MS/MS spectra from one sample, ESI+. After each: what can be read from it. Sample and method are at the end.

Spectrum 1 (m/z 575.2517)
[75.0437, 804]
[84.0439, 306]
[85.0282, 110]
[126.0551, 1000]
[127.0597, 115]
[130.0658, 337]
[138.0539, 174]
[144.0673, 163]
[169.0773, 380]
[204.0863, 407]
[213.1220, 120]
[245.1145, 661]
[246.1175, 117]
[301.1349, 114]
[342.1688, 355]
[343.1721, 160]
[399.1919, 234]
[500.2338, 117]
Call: Low-mass fragments fit 130.0658 C9H8N+, 126.0551 C6H8NO2+, 85.0282 C4H5O2+, 84.0439 C4H6NO+, 75.0437 C3H7O2+. Often a marker: 130.0658 (indole methylene), 84.0439 (glutamate or glutamine fragment); isomers are possible. No confident formula. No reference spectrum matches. Elutes at 162 s.

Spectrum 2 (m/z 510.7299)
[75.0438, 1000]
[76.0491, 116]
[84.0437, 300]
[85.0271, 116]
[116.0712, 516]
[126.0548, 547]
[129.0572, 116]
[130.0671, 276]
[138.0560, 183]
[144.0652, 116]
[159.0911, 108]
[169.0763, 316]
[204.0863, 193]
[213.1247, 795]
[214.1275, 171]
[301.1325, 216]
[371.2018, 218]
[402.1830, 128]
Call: Low-mass fragments fit 144.0652 C6H10NO3+, 138.0560 C7H8NO2+, 116.0712 C5H10NO2+, 75.0438 C3H7O2+. No confident formula. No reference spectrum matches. Elutes at 165 s.

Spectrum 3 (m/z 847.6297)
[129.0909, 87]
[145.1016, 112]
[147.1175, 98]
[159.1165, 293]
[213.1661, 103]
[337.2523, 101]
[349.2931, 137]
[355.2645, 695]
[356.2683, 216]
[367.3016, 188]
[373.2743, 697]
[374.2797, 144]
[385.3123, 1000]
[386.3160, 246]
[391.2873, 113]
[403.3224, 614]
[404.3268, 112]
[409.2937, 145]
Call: Low-mass fragments fit 159.1165 C12H15+, 147.1175 C11H15+, 145.1016 C11H13+. No confident formula. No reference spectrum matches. Elutes at 229 s.

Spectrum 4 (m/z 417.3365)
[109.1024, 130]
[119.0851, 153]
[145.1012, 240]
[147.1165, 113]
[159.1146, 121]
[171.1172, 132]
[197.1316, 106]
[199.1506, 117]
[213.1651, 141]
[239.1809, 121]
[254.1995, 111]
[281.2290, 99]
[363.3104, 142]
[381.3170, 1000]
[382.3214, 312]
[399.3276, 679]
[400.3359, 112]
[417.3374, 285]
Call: The ion is C27H45O3+. A better scan would help confirm this. Confidence 0.98. Elutes at 242 s.
Peak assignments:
- 109.1024: C8H13+
- 119.0851: C9H11+
- 145.1012: C11H13+
- 147.1165: C11H15+
- 171.1172: C13H15+
- 213.1651: C16H21+
- 381.3170: C27H41O+ loss of 2 H2O
- 399.3276: C27H43O2+ loss of H2O
- 400.3359: C27H44O2+•
- 417.3374: C27H45O3+ (precursor)
Structure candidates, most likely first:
- Calcitriol, C=C1C(=CC=C2CCCC3(C)C2CCC3C(C)CCCC(C)(C)O)CC(O)CC1O as [M+H]+: 0.23
- Secalciferol, C=C1CCC(O)CC1=CC=C1CCCC2(C)C1CCC2C(C)CCC(O)C(C)(C)O as [M+H]+: 0.07
- 5beta-Bufol, CC(CCCC(C)(O)CO)C1CCC2C3C(O)CC4CC(O)CCC4(C)C3CC(O)C12C as [M+H-2H2O]+: 0.03
- not listed: 0.67

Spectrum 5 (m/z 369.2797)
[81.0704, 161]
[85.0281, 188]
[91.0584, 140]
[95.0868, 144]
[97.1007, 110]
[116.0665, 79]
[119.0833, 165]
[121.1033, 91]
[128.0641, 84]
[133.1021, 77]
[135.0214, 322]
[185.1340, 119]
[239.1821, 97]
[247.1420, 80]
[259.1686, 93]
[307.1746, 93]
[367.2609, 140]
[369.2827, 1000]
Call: Low-mass fragments fit 133.1021 C10H13+, 97.1007 C7H13+, 85.0281 C4H5O2+, 81.0704 C6H9+. No confident formula. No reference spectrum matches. Elutes at 252 s.

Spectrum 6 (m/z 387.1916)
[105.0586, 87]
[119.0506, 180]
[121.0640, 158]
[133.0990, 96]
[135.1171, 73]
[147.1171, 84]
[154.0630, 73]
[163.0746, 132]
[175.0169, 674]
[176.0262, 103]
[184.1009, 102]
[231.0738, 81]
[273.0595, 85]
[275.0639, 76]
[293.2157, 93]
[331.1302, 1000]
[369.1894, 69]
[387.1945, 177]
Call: Low-mass fragments fit 147.1171 C11H15+, 135.1171 C10H15+. No confident formula. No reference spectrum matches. Elutes at 263 s.

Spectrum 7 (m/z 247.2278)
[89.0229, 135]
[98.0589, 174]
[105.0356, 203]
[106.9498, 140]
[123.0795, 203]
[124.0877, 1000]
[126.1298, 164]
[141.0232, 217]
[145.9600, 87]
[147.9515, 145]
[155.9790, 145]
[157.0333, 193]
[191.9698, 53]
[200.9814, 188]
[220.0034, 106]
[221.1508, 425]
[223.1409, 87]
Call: Best ion formula, uncertain: C14H31O3+. This ion alone may not settle the call. Some main peaks are unassigned, so the spectrum may be mixed. Elutes at 388 s.

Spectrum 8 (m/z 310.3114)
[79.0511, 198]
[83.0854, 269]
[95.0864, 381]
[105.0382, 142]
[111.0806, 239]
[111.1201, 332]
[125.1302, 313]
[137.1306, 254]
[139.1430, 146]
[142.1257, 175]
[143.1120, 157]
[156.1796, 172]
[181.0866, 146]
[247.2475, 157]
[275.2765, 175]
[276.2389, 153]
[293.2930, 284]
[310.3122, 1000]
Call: Best ion formula, uncertain: C20H40NO+. Some main peaks are unassigned, so the spectrum may be mixed. Elutes at 449 s.

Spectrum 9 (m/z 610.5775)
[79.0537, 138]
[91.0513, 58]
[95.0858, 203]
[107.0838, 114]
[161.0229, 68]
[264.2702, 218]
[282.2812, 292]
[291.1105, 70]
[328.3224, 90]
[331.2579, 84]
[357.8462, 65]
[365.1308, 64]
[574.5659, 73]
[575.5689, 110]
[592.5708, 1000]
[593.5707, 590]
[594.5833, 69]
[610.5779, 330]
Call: The ion is C38H76NO4+. Elutes at 549 s.

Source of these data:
Organism: Homo sapiens
Instrument: maXis
This injection: clinical group: rotavirus vaccine non-responder; material: stool; extract: ethanol extraction; recent antibiotic use: <6 months
Title: CMI - UVA Fecal Metabolomics 10.11.2018
